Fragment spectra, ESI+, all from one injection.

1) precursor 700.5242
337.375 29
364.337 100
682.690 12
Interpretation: Ion formula C39H75NO7P+; adduct and structure open. This scan alone may not settle the call. Elutes at 55.6 min.

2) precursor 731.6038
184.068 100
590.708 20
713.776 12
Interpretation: Ion formula C41H84N2O6P+; adduct and structure open. Elutes at 55.6 min.

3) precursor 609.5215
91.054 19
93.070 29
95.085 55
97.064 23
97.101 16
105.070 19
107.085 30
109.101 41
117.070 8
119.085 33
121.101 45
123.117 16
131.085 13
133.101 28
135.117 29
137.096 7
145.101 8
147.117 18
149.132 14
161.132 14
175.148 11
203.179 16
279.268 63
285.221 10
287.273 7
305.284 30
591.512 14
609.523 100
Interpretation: Losses from the precursor: H2O to 591.512. Tentative formulas, best first: C41H69O3+ (score 0.85, explains 100%); C36H69N2O5+ (score 0.14, explains 96%). Top candidate: [M+H]+ of C41H68O3. Assuming C41H69O3+: main product ions: 591.512 C41H67O2+, 305.284 C21H37O+, 287.273 C21H35+, 285.221 C20H29O+, 279.268 C19H35O+, 203.179 C15H23+, 175.148 C13H19+, 161.132 C12H17+, 149.132 C11H17+, 147.117 C11H15+, 145.101 C11H13+, 137.096 C9H13O+, 135.117 C10H15+, 133.101 C10H13+, 131.085 C10H11+, 123.117 C9H15+, 121.101 C9H13+, 119.085 C9H11+, 117.070 C9H9+, 109.101 C8H13+, 107.085 C8H11+, 105.070 C8H9+, 97.101 C7H13+, 97.064 C6H9O+, 95.085 C7H11+, 93.070 C7H9+, 91.054 C7H7+. Elutes at 55.6 min.

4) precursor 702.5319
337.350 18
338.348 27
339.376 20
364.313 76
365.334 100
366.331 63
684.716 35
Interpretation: A weak lead: PE 34:1, C39H76NO8P, [M+H-H2O]+. The selected precursor is its M+2 isotope peak. Confidence 0.59. Elutes at 55.7 min.

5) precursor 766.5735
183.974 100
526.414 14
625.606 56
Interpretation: Ion formula probably C44H81NO7P+. This scan alone may not settle the call. Some main peaks are unassigned, so the spectrum may be mixed. Elutes at 55.8 min.

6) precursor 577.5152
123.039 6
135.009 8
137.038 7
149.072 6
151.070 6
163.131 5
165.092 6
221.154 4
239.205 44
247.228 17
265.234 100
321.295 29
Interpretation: Ion formula C37H69O4+; adduct and structure open. This scan alone may not settle the call. Some main peaks are unassigned, so the spectrum may be mixed. Elutes at 55.9 min.

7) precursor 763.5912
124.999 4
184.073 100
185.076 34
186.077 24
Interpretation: Ion formula probably C41H84N2O8P+. Confidence 0.68. Elutes at 56.1 min.
Peak formulas, by exact mass: m/z 124.999 C2H6O4P+; m/z 184.073 C5H15NO4P+

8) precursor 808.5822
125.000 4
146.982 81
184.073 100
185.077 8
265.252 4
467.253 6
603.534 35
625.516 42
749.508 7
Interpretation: Ion formula probably C44H84NNaO8P+. This scan alone may not settle the call. Confidence 0.65. Elutes at 56.3 min.
Peak formulas, by exact mass: m/z 146.982 C2H5NaO4P+; m/z 265.252 C18H33O+; m/z 467.253 C23H41NaO6P+; m/z 749.508 C41H75NaO8P+ (C3H9N lost)

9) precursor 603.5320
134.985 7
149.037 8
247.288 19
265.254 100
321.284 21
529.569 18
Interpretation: Ion formula C39H71O4+; adduct and structure open. Elutes at 56.5 min.

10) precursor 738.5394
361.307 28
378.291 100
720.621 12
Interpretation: Ion formula C42H77NO7P+; adduct and structure open. Class: Glycerophospholipids. This scan alone may not settle the call. Confidence 0.98. Elutes at 56.5 min.

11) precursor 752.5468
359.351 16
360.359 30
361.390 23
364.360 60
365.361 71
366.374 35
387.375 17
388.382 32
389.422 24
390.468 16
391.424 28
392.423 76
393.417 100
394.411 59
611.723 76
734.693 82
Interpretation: Ion formula C43H77NO7P+; adduct and structure open. The selected precursor is its M+2 isotope peak. Elutes at 56.6 min.

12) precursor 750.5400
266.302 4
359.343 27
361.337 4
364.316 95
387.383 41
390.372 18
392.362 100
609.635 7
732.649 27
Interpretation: Ion formula C43H77NO7P+; adduct and structure open. Class: Glycerophospholipids. This scan alone may not settle the call. Confidence 0.98. Elutes at 56.6 min.
Peak formulas, by exact mass: m/z 387.383 C24H51O3+; m/z 390.372 C26H48NO+

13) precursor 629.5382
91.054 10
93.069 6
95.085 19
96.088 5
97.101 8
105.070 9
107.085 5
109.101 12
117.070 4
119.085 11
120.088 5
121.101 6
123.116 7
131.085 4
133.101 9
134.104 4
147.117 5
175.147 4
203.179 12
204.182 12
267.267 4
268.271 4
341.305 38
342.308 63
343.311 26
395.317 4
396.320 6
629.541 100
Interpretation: Small ions: 147.117 C11H15+, 133.101 C10H13+, 131.085 C10H11+, 123.116 C9H15+, 121.101 C9H13+, 119.085 C9H11+, 117.070 C9H9+, 109.101 C8H13+, 107.085 C8H11+, 105.070 C8H9+, 97.101 C7H13+, 95.085 C7H11+, 93.069 C7H9+, 91.054 C7H7+. Possible markers: 91.054 (benzyl or tropylium). Elutes at 56.7 min.

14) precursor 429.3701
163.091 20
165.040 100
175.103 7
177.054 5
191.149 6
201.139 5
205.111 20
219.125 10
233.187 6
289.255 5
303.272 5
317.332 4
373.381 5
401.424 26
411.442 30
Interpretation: Ion formula C29H49O2+; adduct and structure open. This scan alone may not settle the call. Some main peaks are unassigned, so the spectrum may be mixed. Elutes at 56.8 min.

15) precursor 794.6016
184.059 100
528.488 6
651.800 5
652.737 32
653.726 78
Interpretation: A weak lead: PC 38:3, C46H86NO8P, [M+H-H2O]+. Some main peaks are unassigned, so the spectrum may be mixed. Elutes at 56.8 min.

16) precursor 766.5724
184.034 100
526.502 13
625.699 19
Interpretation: Ion formula probably C44H81NO7P+. This scan alone may not settle the call. Some main peaks are unassigned, so the spectrum may be mixed. Elutes at 56.9 min.

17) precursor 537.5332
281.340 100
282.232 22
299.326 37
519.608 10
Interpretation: Ion formula C34H69N2O2+; adduct and structure open. This scan alone may not settle the call. Some main peaks are unassigned, so the spectrum may be mixed. Elutes at 57.1 min.

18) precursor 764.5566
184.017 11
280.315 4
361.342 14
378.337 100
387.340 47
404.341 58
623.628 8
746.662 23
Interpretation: Ion formula probably C44H79NO7P+. Class: Glycerophospholipids. This scan alone may not settle the call. Confidence 0.78. Elutes at 57.2 min.
Peak formulas, by exact mass: m/z 378.337 C24H44NO2+

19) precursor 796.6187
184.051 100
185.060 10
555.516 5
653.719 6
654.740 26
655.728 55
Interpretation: Ion formula probably C46H87NO7P+. This scan alone may not settle the call. Elutes at 57.2 min.

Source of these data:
Organism or sample type: Papio anubis
Instrument: LTQ Orbitrap Velos (Thermo Scientific)
Material: fetal cardiac tissue
Title: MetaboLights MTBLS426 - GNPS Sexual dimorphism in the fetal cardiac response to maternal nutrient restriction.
